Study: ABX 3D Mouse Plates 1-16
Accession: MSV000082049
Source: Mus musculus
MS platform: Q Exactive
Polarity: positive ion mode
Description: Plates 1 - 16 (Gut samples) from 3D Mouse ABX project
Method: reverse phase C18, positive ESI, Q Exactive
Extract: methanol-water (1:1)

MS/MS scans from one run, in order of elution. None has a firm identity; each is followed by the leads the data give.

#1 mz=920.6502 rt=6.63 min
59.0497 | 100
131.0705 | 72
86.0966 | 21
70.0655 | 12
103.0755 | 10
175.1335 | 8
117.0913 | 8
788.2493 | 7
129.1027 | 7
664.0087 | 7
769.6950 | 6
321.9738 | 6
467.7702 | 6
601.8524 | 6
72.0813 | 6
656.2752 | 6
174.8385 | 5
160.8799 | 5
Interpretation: Ion formula probably C44H96N3O12P2+. This ion alone may not settle the call. Confidence 0.75.
Peaks:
m/z 175.1335 C9H19O3+
m/z 131.0705 C6H11O3+
m/z 129.1027 C6H13N2O+
m/z 117.0913 C6H13O2+
m/z 103.0755 C5H11O2+
m/z 86.0966 C5H12N+
m/z 72.0813 C4H10N+
m/z 70.0655 C4H8N+
m/z 59.0497 C3H7O+

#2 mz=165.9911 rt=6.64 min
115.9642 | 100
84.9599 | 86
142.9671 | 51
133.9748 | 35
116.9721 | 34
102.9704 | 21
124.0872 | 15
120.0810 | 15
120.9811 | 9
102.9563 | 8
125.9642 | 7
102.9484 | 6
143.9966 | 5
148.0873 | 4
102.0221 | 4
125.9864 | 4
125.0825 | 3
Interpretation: Reads as inorganic or metal-containing ion. Confidence 0.80.

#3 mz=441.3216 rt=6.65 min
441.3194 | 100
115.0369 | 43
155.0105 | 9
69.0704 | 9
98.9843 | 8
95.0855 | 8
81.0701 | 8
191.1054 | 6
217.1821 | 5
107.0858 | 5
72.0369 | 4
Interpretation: Ion formula probably C25H45O6+. May be an in-source fragment.
